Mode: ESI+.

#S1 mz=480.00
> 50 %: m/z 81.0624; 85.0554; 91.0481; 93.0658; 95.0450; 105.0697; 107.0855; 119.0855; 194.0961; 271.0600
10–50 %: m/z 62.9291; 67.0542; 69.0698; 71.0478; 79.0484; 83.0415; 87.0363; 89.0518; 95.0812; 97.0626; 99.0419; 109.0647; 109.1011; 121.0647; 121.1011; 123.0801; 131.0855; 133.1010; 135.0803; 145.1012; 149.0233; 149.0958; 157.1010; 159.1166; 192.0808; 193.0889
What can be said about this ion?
Likely inorganic or metal-containing ion. A better scan would help confirm this. Estimated probability 0.78. It comes off at 9.0 min.

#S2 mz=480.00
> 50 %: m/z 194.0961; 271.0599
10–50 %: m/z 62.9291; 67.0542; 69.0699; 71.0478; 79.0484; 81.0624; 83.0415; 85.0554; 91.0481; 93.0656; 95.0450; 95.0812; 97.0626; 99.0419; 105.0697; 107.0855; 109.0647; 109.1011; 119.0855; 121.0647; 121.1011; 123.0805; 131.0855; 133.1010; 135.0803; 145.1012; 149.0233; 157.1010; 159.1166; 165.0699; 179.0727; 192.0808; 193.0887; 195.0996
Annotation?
Likely inorganic or metal-containing ion. A better scan would help confirm this. Estimated probability 0.78. It comes off at 9.0 min.

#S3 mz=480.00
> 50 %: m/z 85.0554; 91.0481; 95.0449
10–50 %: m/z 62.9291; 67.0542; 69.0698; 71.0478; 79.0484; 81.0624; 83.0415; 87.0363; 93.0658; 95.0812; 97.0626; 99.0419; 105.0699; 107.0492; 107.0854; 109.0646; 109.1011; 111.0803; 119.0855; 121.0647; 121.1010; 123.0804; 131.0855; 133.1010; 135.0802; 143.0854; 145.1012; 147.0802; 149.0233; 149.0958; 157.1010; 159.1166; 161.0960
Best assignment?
Likely inorganic or metal-containing ion. A better scan would help confirm this. Estimated probability 0.78. It comes off at 9.0 min.

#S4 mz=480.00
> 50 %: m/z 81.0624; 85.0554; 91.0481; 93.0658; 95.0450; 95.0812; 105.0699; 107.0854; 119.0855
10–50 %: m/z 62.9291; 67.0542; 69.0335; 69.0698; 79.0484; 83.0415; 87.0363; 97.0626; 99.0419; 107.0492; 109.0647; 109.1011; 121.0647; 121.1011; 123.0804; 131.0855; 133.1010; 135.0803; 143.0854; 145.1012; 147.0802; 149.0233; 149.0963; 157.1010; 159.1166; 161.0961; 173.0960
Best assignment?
Likely inorganic or metal-containing ion. A better scan would help confirm this. Estimated probability 0.78. It comes off at 9.0 min.

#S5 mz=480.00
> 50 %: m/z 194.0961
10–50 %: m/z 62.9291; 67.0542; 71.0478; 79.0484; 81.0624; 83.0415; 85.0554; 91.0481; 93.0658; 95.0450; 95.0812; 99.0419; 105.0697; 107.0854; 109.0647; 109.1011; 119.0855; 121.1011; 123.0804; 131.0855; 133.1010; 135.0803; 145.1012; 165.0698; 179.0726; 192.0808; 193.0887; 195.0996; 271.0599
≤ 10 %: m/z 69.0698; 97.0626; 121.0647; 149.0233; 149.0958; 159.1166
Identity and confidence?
Likely inorganic or metal-containing ion. A better scan would help confirm this. Estimated probability 0.78. It comes off at 9.0 min.

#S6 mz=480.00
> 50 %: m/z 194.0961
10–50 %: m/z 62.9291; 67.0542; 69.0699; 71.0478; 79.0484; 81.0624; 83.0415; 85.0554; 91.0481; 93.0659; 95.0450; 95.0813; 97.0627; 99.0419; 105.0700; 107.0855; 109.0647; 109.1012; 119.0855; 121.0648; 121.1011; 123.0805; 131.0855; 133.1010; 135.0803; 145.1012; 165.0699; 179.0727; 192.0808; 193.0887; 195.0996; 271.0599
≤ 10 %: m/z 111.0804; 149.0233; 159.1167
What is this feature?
Likely inorganic or metal-containing ion. A better scan would help confirm this. Estimated probability 0.78. It comes off at 9.0 min.

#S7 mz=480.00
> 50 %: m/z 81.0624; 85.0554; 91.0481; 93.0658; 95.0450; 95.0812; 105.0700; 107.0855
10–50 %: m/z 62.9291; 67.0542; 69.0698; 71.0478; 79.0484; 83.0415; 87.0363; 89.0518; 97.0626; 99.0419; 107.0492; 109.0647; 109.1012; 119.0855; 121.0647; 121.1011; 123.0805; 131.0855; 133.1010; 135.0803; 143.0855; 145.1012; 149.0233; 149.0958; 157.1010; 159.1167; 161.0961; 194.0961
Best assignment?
Likely inorganic or metal-containing ion. A better scan would help confirm this. Estimated probability 0.78. It comes off at 9.0 min.

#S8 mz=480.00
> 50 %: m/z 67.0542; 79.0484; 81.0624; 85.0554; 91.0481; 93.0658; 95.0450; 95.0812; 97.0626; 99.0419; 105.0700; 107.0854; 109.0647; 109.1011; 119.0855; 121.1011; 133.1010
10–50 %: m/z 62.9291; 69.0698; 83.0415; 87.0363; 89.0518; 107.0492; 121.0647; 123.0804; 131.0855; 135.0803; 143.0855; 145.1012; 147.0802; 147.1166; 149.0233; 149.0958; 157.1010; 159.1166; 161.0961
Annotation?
Likely inorganic or metal-containing ion. A better scan would help confirm this. Estimated probability 0.78. It comes off at 9.0 min.

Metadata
Species named by the depositors: Water
Run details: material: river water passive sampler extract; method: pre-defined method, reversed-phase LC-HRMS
Tags: Network
